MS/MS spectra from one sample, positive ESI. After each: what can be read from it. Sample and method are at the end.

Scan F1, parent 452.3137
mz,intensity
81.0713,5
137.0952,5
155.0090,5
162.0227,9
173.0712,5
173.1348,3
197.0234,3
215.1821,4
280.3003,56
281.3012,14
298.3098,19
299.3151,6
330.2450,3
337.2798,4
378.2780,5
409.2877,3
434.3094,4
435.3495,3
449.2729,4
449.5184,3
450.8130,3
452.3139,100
Ion formula probably C22H47NO6P+. A better scan would help confirm this. Elutes at 8.2 min.

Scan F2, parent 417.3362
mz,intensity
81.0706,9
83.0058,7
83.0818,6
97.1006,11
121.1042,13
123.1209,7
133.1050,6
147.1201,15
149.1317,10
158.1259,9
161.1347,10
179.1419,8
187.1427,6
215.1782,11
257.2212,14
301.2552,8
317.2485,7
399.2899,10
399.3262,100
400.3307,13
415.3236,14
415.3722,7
C27H45O3+; most likely C27H44O3 as [M+H]+. No structure assigned. Elutes at 8.1 min.

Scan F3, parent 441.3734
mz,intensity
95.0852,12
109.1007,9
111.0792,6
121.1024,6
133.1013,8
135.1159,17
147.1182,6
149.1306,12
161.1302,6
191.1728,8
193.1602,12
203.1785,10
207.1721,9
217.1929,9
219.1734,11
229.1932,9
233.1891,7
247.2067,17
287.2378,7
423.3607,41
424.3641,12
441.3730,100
Tentatively Soyaspongenol C, CC1(C)C=CC2(C)CCC3(C)C(=CCC4C5(C)CCC(O)C(C)(CO)C5CCC43C)C2C1 or a related isomer (C30H48O2, [M+H]+). Elutes at 8.1 min.

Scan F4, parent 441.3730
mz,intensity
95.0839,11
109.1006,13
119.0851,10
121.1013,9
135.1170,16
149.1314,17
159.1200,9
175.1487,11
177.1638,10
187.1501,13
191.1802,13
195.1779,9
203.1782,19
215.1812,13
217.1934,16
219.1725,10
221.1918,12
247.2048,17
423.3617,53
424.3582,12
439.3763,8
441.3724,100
The ion is C30H49O2+. Elutes at 8.1 min.

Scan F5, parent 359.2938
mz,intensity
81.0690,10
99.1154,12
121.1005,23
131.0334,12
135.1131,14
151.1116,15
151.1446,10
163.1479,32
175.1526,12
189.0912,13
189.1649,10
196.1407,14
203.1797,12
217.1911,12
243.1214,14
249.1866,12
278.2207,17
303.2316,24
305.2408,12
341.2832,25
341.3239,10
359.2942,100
The ion is C24H39O2+. Elutes at 8.1 min.

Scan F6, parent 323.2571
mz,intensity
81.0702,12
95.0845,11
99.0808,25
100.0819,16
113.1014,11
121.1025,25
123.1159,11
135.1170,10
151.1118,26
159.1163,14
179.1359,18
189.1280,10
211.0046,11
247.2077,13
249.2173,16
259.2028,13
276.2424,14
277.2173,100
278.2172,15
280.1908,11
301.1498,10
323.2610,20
C20H35O3+; most likely C20H34O3 as [M+H]+. No structure assigned. Elutes at 8.2 min.

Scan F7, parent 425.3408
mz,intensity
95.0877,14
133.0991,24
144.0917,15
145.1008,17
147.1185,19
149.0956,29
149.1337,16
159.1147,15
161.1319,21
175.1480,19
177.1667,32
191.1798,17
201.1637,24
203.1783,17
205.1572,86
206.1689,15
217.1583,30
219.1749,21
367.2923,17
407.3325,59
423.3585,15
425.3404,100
The ion is C29H45O2+. Elutes at 8.1 min.

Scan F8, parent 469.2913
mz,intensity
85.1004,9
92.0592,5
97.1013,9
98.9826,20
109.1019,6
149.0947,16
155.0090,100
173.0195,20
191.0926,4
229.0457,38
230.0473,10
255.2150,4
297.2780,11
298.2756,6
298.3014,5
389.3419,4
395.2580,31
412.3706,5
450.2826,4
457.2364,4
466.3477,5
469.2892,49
Probably LPG O-16:1, C22H45O8P, as [M+H]+. Elutes at 8.2 min.
Fragment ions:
- 85.1004 = C6H13+
- 97.1013 = C7H13+
- 149.0947 = C10H13O+
- 155.0090 = C3H8O5P+
- 173.0195 = C3H10O6P+
- 229.0457 = C6H14O7P+
- 297.2780 = C19H37O2+ loss of C3H9O6P
- 469.2892 = C22H46O8P+ precursor

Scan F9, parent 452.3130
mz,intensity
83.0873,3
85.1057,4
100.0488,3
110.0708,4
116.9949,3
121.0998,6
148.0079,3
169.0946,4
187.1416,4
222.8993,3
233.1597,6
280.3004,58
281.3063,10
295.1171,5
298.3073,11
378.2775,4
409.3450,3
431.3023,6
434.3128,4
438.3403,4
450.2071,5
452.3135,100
Ion formula probably C22H47NO6P+. Elutes at 8.2 min.

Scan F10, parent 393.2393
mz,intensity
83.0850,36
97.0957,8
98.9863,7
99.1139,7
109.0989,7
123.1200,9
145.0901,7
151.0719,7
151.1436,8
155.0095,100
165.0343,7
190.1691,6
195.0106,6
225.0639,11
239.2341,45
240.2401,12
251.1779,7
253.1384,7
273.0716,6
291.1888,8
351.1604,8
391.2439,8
Ion formula probably C19H38O6P+. Elutes at 8.3 min.
Fragment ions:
- 83.0850 = C6H11+
- 155.0095 = C3H8O5P+
Structure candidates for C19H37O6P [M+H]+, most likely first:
- CPA(16:0/0:0), CCCCCCCCCCCCCCCC(=O)OCC1COP(=O)(O)O1, p=0.37
- other, p=0.63

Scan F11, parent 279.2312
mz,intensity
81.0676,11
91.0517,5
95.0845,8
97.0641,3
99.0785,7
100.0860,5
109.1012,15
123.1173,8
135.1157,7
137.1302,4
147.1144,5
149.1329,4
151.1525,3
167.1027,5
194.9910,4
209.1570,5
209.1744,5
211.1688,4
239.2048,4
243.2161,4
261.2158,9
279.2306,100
The ion is C18H31O2+. Elutes at 8.3 min.

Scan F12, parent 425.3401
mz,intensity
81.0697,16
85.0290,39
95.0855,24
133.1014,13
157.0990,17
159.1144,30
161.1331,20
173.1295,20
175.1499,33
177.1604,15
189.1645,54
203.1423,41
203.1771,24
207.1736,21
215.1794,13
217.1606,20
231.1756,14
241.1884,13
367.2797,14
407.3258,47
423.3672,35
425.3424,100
Fragments with one fitting formula: 95.0855 C7H11+, 81.0697 C6H9+. Elutes at 8.2 min.

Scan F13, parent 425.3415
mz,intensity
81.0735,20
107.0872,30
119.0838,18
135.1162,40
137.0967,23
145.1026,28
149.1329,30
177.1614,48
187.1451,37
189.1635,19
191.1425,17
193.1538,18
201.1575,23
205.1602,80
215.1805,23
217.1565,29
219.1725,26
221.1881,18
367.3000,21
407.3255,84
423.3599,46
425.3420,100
Ion formula probably C29H45O2+. A better scan would help confirm this. Elutes at 8.1 min.

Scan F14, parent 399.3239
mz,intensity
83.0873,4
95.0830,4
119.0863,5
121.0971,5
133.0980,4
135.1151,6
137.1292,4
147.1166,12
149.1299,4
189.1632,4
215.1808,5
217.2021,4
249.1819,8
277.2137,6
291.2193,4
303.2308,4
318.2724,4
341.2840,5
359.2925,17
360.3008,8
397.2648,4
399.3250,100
Ion formula probably C27H43O2+. Elutes at 8.1 min.

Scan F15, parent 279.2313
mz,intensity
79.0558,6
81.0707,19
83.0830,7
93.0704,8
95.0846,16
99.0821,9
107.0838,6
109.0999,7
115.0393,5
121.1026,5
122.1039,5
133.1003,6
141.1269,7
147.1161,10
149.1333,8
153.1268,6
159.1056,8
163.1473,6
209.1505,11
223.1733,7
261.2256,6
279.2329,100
Fragments with one fitting formula: 163.1473 C12H19+, 153.1268 C10H17O+, 147.1161 C11H15+, 141.1269 C9H17O+, 133.1003 C10H13+, 95.0846 C7H11+. Elutes at 8.2 min.

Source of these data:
Species: Mus musculus
Mass spectrometer: maXis
Health: autism spectrum disorder model
Study: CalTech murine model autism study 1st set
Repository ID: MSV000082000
